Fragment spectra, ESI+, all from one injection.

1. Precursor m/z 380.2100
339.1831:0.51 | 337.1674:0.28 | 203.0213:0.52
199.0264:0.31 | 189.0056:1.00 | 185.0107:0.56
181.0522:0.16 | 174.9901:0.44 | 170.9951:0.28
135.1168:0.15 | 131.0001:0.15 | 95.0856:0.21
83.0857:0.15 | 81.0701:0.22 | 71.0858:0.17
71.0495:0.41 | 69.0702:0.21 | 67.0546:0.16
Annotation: Likely metal adduct ion. A better scan would help confirm this. Eluted at 8.8 min.

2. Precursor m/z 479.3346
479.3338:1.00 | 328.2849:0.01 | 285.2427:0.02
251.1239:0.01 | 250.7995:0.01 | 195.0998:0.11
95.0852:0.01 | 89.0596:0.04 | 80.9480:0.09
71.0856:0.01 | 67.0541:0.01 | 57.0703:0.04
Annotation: Likely formula C26H48O6 ([M+Na]+, ion C26H48NaO6+). Likely class: Glycerolipids. Eluted at 8.9 min.
Fragment ions: 57.0703 C4H9+; 67.0541 C5H7+; 71.0856 C5H11+; 95.0852 C7H11+; 195.0998 C9H16NaO3+; 285.2427 C17H33O3+; 479.3338 precursor

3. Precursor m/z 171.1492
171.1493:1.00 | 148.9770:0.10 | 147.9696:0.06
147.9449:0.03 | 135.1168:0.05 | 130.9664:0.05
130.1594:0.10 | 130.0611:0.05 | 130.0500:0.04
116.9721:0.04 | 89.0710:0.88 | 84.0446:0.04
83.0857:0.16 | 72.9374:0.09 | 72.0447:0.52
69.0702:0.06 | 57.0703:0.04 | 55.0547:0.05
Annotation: [M+H]+ of C9H18N2O; best candidate, uncertain: 3-Cyclohexyl-1,1-dimethylurea, CN(C)C(=O)NC1CCCCC1. Eluted at 8.9 min.
Ranked candidates for C9H18N2O [M+H]+: 3-Cyclohexyl-1,1-dimethylurea, CN(C)C(=O)NC1CCCCC1: 0.57; something else: 0.43
Fragment ions: 55.0547 C4H7+; 57.0703 C4H9+; 69.0702 C5H9+; 72.0447 C3H6NO+; 83.0857 C6H11+; 84.0446 C4H6NO+; 89.0710 C3H9N2O+; 171.1493 precursor

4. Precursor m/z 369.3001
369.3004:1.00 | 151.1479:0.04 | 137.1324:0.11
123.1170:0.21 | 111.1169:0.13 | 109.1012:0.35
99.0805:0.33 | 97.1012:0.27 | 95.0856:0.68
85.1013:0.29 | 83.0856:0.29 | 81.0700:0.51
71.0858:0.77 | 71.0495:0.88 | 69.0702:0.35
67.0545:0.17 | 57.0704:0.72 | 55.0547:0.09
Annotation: Best ion formula, uncertain: C22H41O4+. Eluted at 8.9 min.
Fragment ions: 55.0547 C4H7+; 57.0704 C4H9+; 67.0545 C5H7+; 69.0702 C5H9+; 71.0495 C4H7O+; 71.0858 C5H11+; 81.0700 C6H9+; 83.0856 C6H11+; 85.1013 C6H13+; 95.0856 C7H11+; 97.1012 C7H13+; 99.0805 C6H11O+; 109.1012 C8H13+; 111.1169 C8H15+; 123.1170 C9H15+; 137.1324 C10H17+; 151.1479 C11H19+; 369.3004 precursor

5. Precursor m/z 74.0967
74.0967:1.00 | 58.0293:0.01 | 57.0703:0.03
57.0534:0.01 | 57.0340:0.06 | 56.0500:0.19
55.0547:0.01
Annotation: Best ion formula, uncertain: C4H12N+. Eluted at 8.9 min.

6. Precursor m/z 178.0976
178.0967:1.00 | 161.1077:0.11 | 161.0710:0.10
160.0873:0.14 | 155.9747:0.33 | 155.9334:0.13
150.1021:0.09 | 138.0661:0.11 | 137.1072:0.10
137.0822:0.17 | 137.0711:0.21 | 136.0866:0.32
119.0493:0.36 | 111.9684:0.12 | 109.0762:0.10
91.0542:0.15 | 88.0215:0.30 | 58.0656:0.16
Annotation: Best ion formula, uncertain: C9H12N3O+. A better scan would help confirm this. Eluted at 8.9 min.
Fragment ions: 58.0656 C3H8N+; 91.0542 C7H7+; 109.0762 C6H9N2+; 119.0493 C8H7O+; 136.0866 C7H10N3+; 137.0711 C7H9N2O+; 138.0661 C6H8N3O+; 150.1021 C8H12N3+; 160.0873 C9H10N3+; 161.0710 C9H9N2O+; 178.0967 precursor

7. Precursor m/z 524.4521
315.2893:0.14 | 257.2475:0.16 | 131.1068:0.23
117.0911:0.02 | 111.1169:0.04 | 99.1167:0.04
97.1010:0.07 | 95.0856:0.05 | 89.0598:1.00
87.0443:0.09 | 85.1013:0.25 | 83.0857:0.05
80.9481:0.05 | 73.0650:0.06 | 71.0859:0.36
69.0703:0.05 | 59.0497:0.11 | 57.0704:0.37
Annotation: Likely formula C28H58O7 ([M+NH4]+, ion C28H62NO7+). Likely class: Organooxygen compounds. Eluted at 8.9 min.
Ranked candidates for C28H58O7 [M+NH4]+: CCCCCCCCCCCCOCC(C)OCC(C)OCC(C)OCC(C)OCCOCCO: 0.16; something else: 0.84
Fragment ions: 57.0704 C4H9+; 59.0497 C3H7O+; 69.0703 C5H9+; 71.0859 C5H11+; 73.0650 C4H9O+; 83.0857 C6H11+; 85.1013 C6H13+; 87.0443 C4H7O2+; 95.0856 C7H11+; 97.1010 C7H13+; 111.1169 C8H15+; 131.1068 C7H15O2+; 257.2475 C16H33O2+

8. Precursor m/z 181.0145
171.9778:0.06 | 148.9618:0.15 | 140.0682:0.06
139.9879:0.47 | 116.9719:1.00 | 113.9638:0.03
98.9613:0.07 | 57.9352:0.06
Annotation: Likely inorganic or metal-containing ion. Eluted at 8.9 min.

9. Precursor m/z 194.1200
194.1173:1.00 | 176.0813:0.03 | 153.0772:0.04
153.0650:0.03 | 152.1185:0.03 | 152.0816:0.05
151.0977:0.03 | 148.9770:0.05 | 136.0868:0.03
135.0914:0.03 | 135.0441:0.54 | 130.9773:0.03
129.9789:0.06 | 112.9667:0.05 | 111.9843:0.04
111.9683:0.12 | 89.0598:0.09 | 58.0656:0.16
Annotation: Likely formula C11H15NO2 ([M+H]+, ion C11H16NO2+). Eluted at 8.9 min.
Fragment ions: 58.0656 C3H8N+; 135.0441 C8H7O2+; 194.1173 precursor

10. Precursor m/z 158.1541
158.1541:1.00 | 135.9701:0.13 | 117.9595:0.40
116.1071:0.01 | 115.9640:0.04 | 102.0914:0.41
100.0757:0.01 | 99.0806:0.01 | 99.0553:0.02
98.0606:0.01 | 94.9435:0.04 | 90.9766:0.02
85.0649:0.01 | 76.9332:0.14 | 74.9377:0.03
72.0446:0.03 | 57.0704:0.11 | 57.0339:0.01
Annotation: Best ion formula, uncertain: C9H20NO+. Eluted at 8.9 min.

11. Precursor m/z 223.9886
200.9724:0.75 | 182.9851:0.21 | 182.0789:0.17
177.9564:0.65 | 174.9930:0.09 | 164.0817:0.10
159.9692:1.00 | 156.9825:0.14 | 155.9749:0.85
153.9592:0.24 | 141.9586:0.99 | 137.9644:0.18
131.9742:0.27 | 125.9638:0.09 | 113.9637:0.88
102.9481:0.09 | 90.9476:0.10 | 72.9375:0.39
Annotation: Likely inorganic or metal-containing ion. Eluted at 8.9 min.

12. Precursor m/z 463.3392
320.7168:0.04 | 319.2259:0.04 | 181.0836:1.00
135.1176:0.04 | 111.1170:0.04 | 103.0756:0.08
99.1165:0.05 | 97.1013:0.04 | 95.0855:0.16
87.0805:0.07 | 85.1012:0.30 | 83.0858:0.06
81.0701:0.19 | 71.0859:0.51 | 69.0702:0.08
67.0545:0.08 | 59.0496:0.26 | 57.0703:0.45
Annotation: Low-mass fragments fit 103.0756 C5H11O2+, 95.0855 C7H11+, 87.0805 C5H11O+, 85.1012 C6H13+, 83.0858 C6H11+, 81.0701 C6H9+, 71.0859 C5H11+, 69.0702 C5H9+, 67.0545 C5H7+, 59.0496 C3H7O+, 57.0703 C4H9+. Tentative formulas, best first: C26H48NaO5+ (score 0.08, explains 95%). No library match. Eluted at 9.0 min.

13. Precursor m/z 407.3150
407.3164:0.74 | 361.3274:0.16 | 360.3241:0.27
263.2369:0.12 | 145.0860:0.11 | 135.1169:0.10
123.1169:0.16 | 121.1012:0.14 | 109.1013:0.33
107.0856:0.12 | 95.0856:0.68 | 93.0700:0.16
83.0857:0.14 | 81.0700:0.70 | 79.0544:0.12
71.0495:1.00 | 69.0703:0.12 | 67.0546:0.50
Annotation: Best ion formula, uncertain: C25H43O4+. Eluted at 9.0 min.
Fragment ions: 67.0546 C5H7+; 69.0703 C5H9+; 71.0495 C4H7O+; 79.0544 C6H7+; 81.0700 C6H9+; 83.0857 C6H11+; 93.0700 C7H9+; 95.0856 C7H11+; 107.0856 C8H11+; 109.1013 C8H13+; 121.1012 C9H13+; 123.1169 C9H15+; 135.1169 C10H15+; 145.0860 C7H13O3+; 263.2369 C18H31O+; 407.3164 precursor

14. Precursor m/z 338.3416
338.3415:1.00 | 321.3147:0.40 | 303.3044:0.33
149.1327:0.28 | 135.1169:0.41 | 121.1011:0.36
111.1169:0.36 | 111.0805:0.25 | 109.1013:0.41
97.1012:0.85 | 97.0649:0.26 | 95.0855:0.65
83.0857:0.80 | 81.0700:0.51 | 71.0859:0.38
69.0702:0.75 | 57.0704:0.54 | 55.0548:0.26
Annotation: Likely formula C22H43NO ([M+H]+, ion C22H44NO+). Likely class: Fatty Acyls. Eluted at 9.0 min.
Fragment ions: 55.0548 C4H7+; 57.0704 C4H9+; 69.0702 C5H9+; 71.0859 C5H11+; 81.0700 C6H9+; 83.0857 C6H11+; 95.0855 C7H11+; 97.0649 C6H9O+; 97.1012 C7H13+; 109.1013 C8H13+; 111.0805 C7H11O+; 111.1169 C8H15+; 121.1011 C9H13+; 135.1169 C10H15+; 149.1327 C11H17+; 303.3044 C22H39+; 321.3147 C22H41O+; 338.3415 precursor

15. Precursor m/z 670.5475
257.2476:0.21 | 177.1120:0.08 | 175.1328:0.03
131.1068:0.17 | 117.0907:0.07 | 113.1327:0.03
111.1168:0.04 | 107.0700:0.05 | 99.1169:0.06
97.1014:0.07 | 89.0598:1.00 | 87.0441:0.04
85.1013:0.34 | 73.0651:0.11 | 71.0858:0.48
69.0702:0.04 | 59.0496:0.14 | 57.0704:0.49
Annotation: Likely formula C35H72O10 ([M+NH4]+, ion C35H76NO10+). Likely class: Organooxygen compounds. Eluted at 9.0 min.
Ranked candidates for C35H72O10 [M+NH4]+: CCCCCCCCCCCCOCC(C)OCC(C)OCC(C)OCC(C)OCC(C)OCCOCCOCCOCCO: 0.07; CCCCCCCCCCCCOCCOCCOCCOCCOCCOCCOCCOCCOCCOCCCCC: 0.07; CCCCCCCCCCCCOCCOCCOCCOCCOC(C)COC(C)COC(C)COC(C)COC(C)CO: 0.05; CCCCCCCCCCCCOCCOCCOCCOCCOCCOCCOCCOCCOCCOCC(C)CC: 0.05; something else: 0.76
Fragment ions: 57.0704 C4H9+; 59.0496 C3H7O+; 69.0702 C5H9+; 71.0858 C5H11+; 73.0651 C4H9O+; 85.1013 C6H13+; 87.0441 C4H7O2+; 97.1014 C7H13+; 99.1169 C7H15+; 107.0700 C4H11O3+; 117.0907 C6H13O2+; 131.1068 C7H15O2+; 257.2476 C16H33O2+

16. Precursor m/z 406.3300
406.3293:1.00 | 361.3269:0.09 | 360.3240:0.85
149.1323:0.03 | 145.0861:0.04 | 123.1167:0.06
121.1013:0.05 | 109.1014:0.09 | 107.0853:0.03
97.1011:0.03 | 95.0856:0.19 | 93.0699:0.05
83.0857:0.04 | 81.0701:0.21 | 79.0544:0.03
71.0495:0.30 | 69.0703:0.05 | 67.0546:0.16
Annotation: Best ion formula, uncertain: C23H45NNaO3+. A better scan would help confirm this. Eluted at 9.0 min.
Fragment ions: 67.0546 C5H7+; 69.0703 C5H9+; 71.0495 C4H7O+; 81.0701 C6H9+; 83.0857 C6H11+; 93.0699 C7H9+; 95.0856 C7H11+; 109.1014 C8H13+; 121.1013 C9H13+; 123.1167 C9H15+; 145.0861 C7H13O3+; 360.3240 C22H43NNaO+; 406.3293 precursor

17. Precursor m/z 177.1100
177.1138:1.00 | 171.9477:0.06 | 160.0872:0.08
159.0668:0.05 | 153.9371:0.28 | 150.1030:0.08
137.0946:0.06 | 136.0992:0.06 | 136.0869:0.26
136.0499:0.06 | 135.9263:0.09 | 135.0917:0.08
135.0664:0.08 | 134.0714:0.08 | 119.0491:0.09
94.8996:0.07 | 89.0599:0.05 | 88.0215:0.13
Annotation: No confident formula. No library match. Eluted at 9.0 min.

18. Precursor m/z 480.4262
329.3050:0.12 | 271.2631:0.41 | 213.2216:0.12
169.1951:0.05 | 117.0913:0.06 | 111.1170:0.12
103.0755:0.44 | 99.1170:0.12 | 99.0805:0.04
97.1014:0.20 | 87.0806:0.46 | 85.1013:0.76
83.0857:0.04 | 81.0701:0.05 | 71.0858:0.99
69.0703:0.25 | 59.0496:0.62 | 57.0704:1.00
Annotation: Likely formula C26H54O6 ([M+NH4]+, ion C26H58NO6+). Likely class: Organooxygen compounds. Eluted at 9.0 min.
Ranked candidates for C26H54O6 [M+NH4]+: CCCCCCCCCCCCOCCOCC(C)OCC(C)OCC(C)OCC(C)O (in silico): 0.12; something else: 0.88
Fragment ions: 57.0704 C4H9+; 59.0496 C3H7O+; 69.0703 C5H9+; 71.0858 C5H11+; 81.0701 C6H9+; 83.0857 C6H11+; 85.1013 C6H13+; 87.0806 C5H11O+; 97.1014 C7H13+; 99.0805 C6H11O+; 99.1170 C7H15+; 103.0755 C5H11O2+; 111.1170 C8H15+; 117.0913 C6H13O2+; 169.1951 C12H25+; 213.2216 C14H29O+

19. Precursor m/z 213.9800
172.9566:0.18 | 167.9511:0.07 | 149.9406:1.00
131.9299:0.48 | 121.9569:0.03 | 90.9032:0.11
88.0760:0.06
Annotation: Likely inorganic or metal-containing ion. Eluted at 9.0 min.

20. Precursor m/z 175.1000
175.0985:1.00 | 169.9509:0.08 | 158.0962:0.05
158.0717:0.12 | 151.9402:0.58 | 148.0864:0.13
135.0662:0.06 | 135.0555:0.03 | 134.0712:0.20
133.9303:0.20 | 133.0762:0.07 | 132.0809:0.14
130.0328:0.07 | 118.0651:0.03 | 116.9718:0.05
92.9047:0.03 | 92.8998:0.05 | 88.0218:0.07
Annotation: Low-mass fragments fit 158.0962 C11H12N+, 133.0762 C8H9N2+, 132.0809 C9H10N+. No confident formula. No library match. Eluted at 9.0 min.

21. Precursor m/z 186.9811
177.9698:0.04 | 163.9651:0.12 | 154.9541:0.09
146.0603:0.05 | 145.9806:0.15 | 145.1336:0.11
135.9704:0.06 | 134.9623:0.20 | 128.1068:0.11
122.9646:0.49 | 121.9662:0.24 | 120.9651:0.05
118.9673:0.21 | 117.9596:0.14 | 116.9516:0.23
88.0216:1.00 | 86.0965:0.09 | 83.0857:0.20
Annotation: Likely inorganic or metal-containing ion. Eluted at 9.0 min.

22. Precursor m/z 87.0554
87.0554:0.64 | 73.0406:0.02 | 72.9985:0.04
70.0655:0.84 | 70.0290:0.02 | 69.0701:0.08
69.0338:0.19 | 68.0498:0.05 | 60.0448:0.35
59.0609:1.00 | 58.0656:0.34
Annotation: Likely formula C3H6N2O ([M+H]+, ion C3H7N2O+). Eluted at 9.0 min.

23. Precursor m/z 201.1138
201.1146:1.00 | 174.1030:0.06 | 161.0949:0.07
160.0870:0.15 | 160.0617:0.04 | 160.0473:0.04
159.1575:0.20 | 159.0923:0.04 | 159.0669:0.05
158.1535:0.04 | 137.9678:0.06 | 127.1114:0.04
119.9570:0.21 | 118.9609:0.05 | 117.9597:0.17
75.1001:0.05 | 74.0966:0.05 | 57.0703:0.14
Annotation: Likely inorganic or metal-containing ion. A better scan would help confirm this. Eluted at 9.0 min.

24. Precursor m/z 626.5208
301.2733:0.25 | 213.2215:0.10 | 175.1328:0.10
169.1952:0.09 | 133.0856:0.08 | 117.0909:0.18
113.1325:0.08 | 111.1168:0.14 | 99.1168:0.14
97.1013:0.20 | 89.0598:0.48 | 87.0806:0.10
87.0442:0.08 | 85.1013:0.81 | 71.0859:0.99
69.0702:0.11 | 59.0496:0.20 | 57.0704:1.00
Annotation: [M+NH4]+ of C33H68O9; a weak lead is CCCCCCCCCCCCCCOCC(C)OCC(C)OCC(C)OCCOCCOCCOCCOCCO or something close to it. Likely class: Organooxygen compounds. Eluted at 9.0 min.
Fragment ions: 57.0704 C4H9+; 59.0496 C3H7O+; 69.0702 C5H9+; 71.0859 C5H11+; 85.1013 C6H13+; 87.0442 C4H7O2+; 87.0806 C5H11O+; 97.1013 C7H13+; 99.1168 C7H15+; 111.1168 C8H15+; 113.1325 C8H17+; 117.0909 C6H13O2+; 169.1952 C12H25+; 175.1328 C9H19O3+; 213.2215 C14H29O+; 301.2733 C18H37O3+

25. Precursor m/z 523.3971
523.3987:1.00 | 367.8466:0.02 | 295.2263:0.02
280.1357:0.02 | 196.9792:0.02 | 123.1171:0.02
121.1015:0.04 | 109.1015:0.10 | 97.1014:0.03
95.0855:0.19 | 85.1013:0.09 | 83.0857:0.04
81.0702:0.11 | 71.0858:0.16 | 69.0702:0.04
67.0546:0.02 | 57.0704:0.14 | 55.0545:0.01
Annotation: Low-mass fragments fit 123.1171 C9H15+, 121.1015 C9H13+, 109.1015 C8H13+, 97.1014 C7H13+, 95.0855 C7H11+, 85.1013 C6H13+, 83.0857 C6H11+, 81.0702 C6H9+, 71.0858 C5H11+, 69.0702 C5H9+, 67.0546 C5H7+, 57.0704 C4H9+, 55.0545 C4H7+. Tentative formulas, best first: C29H56NaO6+ (score 0.24, explains 90%). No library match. Eluted at 9.1 min.

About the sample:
Organism or sample type: Escherichia coli
Instrument: Q Exactive
Preparation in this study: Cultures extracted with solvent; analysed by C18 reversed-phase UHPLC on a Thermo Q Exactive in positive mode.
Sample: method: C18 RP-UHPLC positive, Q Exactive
Project: cheese cultures - Jan 2018
